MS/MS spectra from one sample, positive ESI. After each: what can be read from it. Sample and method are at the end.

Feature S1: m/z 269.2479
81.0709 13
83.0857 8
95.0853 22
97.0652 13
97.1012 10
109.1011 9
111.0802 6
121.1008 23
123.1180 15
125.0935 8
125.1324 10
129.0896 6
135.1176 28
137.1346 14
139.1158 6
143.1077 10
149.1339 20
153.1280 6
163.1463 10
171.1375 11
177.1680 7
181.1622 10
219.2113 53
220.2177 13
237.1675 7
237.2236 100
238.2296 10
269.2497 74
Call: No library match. No confident formula. Small ions: 153.1280 C10H17O+, 125.1324 C9H17+, 109.1011 C8H13+, 97.1012 C7H13+, 97.0652 C6H9O+, 95.0853 C7H11+, 83.0857 C6H11+. RT = 8.5 min

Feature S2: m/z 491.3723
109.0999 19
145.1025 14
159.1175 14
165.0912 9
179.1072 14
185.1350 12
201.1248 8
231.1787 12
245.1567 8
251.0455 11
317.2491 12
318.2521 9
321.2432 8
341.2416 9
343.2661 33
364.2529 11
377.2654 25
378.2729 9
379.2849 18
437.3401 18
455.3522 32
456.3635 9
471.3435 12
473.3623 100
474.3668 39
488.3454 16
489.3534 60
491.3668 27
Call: Composition C30H51O5+; not identified further. This scan alone may not settle the call. RT = 8.5 min

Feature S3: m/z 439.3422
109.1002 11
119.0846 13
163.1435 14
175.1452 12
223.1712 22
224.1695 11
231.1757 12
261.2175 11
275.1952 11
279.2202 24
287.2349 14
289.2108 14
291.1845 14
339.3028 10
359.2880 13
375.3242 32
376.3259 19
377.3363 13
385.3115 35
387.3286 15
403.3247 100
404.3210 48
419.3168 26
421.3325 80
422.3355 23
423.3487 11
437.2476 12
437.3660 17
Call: Composition C26H47O5+; not identified further. RT = 8.5 min

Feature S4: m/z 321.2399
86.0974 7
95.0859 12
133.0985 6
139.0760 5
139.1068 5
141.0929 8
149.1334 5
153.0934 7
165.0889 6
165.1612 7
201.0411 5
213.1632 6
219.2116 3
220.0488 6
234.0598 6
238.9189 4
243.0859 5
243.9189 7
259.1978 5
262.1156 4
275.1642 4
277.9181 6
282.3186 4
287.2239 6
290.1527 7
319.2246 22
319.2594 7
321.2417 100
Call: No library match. No confident formula. Small ions: 95.0859 C7H11+. RT = 8.5 min

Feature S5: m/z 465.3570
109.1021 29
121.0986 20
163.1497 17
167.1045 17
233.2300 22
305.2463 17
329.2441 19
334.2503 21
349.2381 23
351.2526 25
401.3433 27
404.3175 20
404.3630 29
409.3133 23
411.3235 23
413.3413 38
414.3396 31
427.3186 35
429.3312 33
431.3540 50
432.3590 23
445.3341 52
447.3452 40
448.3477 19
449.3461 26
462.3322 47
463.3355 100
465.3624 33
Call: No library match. No confident formula. Losses from the precursor: H2O to 447.3452. RT = 8.6 min

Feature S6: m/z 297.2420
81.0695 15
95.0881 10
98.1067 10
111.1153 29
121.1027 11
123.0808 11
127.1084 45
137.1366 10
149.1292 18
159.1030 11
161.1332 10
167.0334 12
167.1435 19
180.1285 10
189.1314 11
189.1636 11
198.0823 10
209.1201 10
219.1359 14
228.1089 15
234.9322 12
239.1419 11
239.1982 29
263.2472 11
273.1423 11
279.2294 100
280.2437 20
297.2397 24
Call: Composition C18H33O3+; not identified further. This scan alone may not settle the call. RT = 8.6 min

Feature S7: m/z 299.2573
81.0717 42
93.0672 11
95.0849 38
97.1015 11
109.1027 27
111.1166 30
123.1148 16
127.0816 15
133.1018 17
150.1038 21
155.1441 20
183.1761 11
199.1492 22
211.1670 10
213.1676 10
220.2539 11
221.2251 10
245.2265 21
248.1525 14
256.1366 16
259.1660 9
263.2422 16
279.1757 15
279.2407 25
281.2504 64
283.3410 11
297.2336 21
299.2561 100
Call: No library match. No confident formula. Losses from the precursor: 3 H2O to 245.2265. Small ions: 111.1166 C8H15+, 97.1015 C7H13+. RT = 8.6 min

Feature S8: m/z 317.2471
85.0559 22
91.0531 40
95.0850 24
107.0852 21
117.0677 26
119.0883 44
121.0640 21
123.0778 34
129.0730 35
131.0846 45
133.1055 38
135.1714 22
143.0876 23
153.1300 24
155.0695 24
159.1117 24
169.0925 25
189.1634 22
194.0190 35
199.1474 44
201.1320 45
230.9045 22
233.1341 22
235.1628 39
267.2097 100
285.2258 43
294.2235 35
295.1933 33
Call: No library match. No confident formula. Small ions: 107.0852 C8H11+, 95.0850 C7H11+. RT = 8.6 min

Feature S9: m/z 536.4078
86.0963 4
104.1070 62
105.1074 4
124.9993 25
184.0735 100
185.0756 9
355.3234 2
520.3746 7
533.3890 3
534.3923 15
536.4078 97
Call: Likely formula C28H58NO6P ([M+H]+, ion C28H59NO6P+). Likely class: Glycerophospholipids. RT = 8.6 min.
Peaks: 536.4078 C28H59NO6P+ (precursor); 520.3746 C27H55NO6P+; 184.0735 C5H15NO4P+; 124.9993 C2H6O4P+; 104.1070 C5H14NO+; 86.0963 C5H12N+

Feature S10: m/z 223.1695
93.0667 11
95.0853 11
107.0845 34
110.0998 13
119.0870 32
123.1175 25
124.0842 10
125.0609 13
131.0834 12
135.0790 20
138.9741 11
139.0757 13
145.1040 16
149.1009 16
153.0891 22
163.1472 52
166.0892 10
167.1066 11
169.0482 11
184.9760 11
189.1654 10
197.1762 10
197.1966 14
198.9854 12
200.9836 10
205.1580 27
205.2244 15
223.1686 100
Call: Composition C14H23O2+; not identified further. RT = 8.7 min

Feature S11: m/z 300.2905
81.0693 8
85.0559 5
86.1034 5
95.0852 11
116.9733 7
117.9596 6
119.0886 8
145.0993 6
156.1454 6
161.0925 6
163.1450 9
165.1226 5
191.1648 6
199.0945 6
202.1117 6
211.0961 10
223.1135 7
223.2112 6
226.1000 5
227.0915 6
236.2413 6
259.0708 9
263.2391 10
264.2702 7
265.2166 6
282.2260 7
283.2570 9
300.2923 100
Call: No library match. No confident formula. Losses from the precursor: 2 H2O to 264.2702. Small ions: 95.0852 C7H11+, 81.0693 C6H9+. RT = 8.7 min

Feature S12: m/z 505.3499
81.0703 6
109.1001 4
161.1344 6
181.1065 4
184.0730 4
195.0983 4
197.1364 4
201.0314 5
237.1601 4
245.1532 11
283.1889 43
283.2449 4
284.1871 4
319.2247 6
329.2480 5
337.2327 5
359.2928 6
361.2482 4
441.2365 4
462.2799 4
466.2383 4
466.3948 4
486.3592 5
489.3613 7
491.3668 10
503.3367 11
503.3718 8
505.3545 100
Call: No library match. No confident formula. Losses from the precursor: C6H10O4 to 359.2928. Small ions: 81.0703 C6H9+. RT = 8.7 min

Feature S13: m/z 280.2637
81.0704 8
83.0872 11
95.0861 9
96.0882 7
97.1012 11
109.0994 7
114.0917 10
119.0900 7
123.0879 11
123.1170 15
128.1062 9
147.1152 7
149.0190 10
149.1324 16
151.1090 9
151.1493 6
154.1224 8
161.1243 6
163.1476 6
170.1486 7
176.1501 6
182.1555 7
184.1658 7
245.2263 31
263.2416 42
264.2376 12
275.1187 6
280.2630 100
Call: Composition C18H34NO+; not identified further. RT = 8.7 min

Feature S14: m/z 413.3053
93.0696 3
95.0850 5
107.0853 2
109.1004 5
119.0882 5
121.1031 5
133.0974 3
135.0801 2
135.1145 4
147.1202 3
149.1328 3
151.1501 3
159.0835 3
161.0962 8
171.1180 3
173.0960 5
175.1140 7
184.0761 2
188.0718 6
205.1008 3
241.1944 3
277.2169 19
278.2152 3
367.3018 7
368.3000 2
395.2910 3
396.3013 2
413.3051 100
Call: Likely formula C27H40O3 ([M+H]+, ion C27H41O3+). Likely class: Steroids and steroid derivatives. RT = 8.8 min.
Ranked candidates for C27H40O3 [M+H]+: 0.47 Calcipotriol, C=C1C(=CC=C2CCCC3(C)C2CCC3C(C)C=CC(O)C2CC2)CC(O)CC1O; 0.06 C=C1C(=CC=C2CCCC3(C)C(C(C)CC=CC(C)(C)O)=CCC23)CC(O)CC1O; 0.05 C=C1C(=CC=C2CCCC3(C)C2CCC3C(C)C=C=CC(C)(C)O)CC(O)CC1O; 0.42 none of these
Peaks: 413.3051 C27H41O3+ (precursor); 396.3013 C27H40O2+•; 277.2169 C18H29O2+; 241.1944 C18H25+; 205.1008 C16H13+; 173.0960 C12H13O+; 171.1180 C13H15+; 161.0962 C11H13O+; 149.1328 C11H17+; 135.0801 C9H11O+; 109.1004 C8H13+; 107.0853 C8H11+; 95.0850 C7H11+; 93.0696 C7H9+

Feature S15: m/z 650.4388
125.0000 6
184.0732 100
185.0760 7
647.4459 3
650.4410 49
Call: Tentatively the lipid PC 25:1;O (C33H64NO9P, [M+H]+). RT = 8.8 min.
Peaks: 650.4410 C33H65NO9P+ (precursor); 184.0732 C5H15NO4P+; 125.0000 C2H6O4P+

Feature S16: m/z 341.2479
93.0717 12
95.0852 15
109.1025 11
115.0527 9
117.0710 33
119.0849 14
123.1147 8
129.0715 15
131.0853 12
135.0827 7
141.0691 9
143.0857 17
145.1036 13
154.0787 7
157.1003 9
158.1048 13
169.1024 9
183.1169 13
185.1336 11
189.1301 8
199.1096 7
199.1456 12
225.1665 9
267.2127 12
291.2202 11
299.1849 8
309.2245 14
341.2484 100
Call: Ion formula probably C23H33O2+. RT = 8.8 min

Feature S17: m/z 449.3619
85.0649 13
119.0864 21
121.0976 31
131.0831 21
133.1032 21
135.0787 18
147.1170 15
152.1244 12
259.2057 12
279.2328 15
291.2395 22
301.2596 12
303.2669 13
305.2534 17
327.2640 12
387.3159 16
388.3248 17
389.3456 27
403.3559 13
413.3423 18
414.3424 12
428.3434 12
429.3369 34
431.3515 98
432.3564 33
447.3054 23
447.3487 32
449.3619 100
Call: Ion formula probably C28H49O4+. RT = 8.9 min

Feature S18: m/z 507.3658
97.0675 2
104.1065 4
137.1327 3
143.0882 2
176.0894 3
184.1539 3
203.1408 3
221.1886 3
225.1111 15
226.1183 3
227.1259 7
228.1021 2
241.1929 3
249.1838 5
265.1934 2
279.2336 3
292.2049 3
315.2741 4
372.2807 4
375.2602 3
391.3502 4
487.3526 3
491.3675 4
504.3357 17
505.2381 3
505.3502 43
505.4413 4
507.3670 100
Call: Ion formula probably C28H52NaO6+. RT = 8.9 min

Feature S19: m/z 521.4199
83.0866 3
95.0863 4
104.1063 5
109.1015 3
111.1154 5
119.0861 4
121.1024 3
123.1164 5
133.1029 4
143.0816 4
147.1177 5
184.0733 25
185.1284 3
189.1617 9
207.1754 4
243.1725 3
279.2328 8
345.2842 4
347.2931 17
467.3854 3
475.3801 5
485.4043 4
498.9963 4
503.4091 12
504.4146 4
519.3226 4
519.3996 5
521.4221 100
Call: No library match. No confident formula. Losses from the precursor: H2O to 503.4091. Small ions: 143.0816 C6H11N2O2+, 123.1164 C9H15+, 119.0861 C9H11+, 109.1015 C8H13+, 95.0863 C7H11+. RT = 8.9 min

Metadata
Organism: Homo sapiens
Instrument: maXis 4G
Preparation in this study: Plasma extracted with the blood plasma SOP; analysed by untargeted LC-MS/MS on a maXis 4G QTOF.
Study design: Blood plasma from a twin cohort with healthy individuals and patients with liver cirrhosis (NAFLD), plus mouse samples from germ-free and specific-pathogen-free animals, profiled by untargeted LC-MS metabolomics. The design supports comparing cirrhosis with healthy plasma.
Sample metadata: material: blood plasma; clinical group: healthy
Data set: Nobel twin study blood plasma
Tags: blood, serum, twins, NAFLD, Cirrhosis
